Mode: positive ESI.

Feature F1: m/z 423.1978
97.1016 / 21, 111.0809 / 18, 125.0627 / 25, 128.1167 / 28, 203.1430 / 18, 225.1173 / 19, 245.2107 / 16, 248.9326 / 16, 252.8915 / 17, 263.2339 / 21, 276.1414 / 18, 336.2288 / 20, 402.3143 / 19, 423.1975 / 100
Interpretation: Fragments with one fitting formula: 128.1167 C6H14N3+, 97.1016 C7H13+. RT = 6.3 min

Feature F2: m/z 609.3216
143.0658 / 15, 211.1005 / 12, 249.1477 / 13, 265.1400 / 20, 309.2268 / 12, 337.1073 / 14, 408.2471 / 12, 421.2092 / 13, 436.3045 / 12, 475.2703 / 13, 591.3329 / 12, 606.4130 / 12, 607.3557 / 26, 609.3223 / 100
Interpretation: Best ion formula, uncertain: C30H50NaO11+. Another ion of the same compound would help confirm this. RT = 5.6 min

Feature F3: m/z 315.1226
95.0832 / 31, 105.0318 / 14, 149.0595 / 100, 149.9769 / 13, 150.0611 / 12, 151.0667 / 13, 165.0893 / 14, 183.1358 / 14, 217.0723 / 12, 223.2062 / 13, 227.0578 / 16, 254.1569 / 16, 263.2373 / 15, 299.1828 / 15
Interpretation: Best ion formula, uncertain: C18H19O5+. A better scan would help confirm this. Much of the strong signal is not assigned to this ion. RT = 5.0 min

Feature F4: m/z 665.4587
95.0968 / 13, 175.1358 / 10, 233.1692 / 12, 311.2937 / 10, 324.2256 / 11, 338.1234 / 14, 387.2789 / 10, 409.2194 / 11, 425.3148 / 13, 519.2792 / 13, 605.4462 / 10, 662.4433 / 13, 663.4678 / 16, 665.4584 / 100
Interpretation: Composition C36H66NaO9+; not identified further. Another ion of the same compound would help confirm this. RT = 8.3 min

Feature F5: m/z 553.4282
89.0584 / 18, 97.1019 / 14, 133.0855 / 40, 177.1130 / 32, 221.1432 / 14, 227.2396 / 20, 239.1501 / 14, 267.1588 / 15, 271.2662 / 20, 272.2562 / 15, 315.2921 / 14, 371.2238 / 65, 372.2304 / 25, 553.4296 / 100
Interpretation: Composition C29H61O9+; not identified further. A better scan would help confirm this. RT = 6.7 min

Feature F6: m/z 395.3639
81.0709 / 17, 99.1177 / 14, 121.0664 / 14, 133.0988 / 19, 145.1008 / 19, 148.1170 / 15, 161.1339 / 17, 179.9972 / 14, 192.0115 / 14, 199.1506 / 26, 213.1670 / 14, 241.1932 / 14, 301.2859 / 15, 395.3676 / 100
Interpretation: Best ion formula, uncertain: C29H47+. A better scan would help confirm this. RT = 8.4 min

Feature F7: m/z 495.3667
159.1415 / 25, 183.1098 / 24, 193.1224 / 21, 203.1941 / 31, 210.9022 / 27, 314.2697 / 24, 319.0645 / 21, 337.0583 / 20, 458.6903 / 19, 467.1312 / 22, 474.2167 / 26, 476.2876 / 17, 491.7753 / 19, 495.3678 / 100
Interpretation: Composition C27H52NaO6+; not identified further. Another ion of the same compound would help confirm this. RT = 7.8 min

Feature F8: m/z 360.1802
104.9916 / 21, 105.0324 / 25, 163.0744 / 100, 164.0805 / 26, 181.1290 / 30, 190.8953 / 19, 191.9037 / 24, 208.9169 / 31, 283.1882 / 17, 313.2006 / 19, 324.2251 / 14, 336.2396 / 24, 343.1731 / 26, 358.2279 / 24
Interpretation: Best ion formula, uncertain: C20H26NO5+. A better scan would help confirm this. Much of the strong signal is not assigned to this ion. RT = 9.4 min

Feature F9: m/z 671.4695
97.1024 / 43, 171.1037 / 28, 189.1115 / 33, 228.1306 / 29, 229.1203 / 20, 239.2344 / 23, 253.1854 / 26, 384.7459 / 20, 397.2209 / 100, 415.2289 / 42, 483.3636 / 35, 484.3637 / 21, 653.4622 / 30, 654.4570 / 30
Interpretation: Best ion formula, uncertain: C37H67O10+. RT = 8.2 min

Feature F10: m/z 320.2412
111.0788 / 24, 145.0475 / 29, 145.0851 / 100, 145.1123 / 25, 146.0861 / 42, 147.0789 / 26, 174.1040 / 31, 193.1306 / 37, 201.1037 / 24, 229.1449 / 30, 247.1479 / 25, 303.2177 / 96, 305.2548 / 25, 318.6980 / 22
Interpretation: Composition C16H34NO5+; not identified further. A better scan would help confirm this. RT = 6.7 min

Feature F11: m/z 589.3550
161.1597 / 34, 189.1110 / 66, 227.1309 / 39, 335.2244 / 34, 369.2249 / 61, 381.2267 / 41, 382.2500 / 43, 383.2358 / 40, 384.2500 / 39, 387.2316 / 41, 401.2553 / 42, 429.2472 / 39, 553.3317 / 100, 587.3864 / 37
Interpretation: Mass differences fit 2 H2O to 553.3317. RT = 5.3 min

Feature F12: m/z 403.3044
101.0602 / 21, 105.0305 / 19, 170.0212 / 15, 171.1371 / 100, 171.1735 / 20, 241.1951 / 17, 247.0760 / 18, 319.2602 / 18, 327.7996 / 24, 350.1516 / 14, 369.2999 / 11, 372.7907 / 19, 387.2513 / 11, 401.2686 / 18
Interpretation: Composition C22H43O6+; not identified further. A better scan would help confirm this. RT = 7.4 min

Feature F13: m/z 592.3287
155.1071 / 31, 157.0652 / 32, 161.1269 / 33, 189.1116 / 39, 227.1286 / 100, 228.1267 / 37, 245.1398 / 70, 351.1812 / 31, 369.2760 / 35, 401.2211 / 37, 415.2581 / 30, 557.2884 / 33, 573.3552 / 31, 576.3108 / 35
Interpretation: Mass differences fit H2O + NH3 to 557.2884. RT = 4.9 min

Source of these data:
MS platform: maXis
Run type: blank
Method: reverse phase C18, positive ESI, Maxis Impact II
Project: Lululemon clothes study
Accession: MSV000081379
